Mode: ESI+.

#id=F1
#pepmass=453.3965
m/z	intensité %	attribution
111.079	14	C7H11O+
121.103	15
135.116	15	C10H15+
139.113	17	C9H15O+
191.178	17	C14H23+
192.184	14
209.189	100	C14H25O+
210.194	12
227.200	59	C14H27O2+
228.209	26
Call: Tentative composition C28H53O4+. (p = 0.59). Retention 392 s.

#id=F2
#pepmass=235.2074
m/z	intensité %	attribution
95.086	15	C7H11+ (loss of C9H16O)
109.102	19	C8H13+ (loss of C8H14O)
121.099	17	C9H13+ (loss of C7H14O)
123.119	15
133.100	18	C10H13+ (loss of C6H14O)
135.115	19	C10H15+ (loss of C6H12O)
147.114	15
217.196	77	C16H25+ (loss of H2O)
218.198	21
235.205	100	C16H27O+ (precursor)
Call: Tentative composition C16H27O+. (p = 0.83). Retention 403 s.

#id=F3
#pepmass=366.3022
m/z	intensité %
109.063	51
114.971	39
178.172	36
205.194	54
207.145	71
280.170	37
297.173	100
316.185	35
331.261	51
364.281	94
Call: Tentative composition C22H40NO3+. Retention 411 s.

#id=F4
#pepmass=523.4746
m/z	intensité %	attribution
109.099	14	C8H13+
125.132	12	C9H17+
133.102	16
149.132	14	C11H17+
165.126	16	C11H17O+
243.229	16	C15H31O2+
245.227	43	C18H29+
263.236	100	C18H31O+
264.240	16
327.198	13
Call: Tentative composition C33H63O4+. (p = 0.60). Retention 439 s.

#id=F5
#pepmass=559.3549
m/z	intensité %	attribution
133.086	30	C6H13O3+
177.111	17	C8H17O4+
221.136	13
283.172	28
285.277	25	C18H37O2+
295.201	14	C21H27O+
327.140	14
479.392	100	C26H55O7+ (loss of SO3)
480.395	36
481.405	19
Call: Tentative composition C26H55O10S+. Another ion of the same compound would help confirm this. (p = 0.74). Retention 451 s.

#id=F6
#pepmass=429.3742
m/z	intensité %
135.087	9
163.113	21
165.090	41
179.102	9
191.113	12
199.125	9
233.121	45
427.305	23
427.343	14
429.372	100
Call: Tentative composition C29H49O2+. A better scan would help confirm this. Retention 554 s.

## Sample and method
Sample origin: Homo sapiens
Instrument: maXis
Sample: material: skin swab
Dataset: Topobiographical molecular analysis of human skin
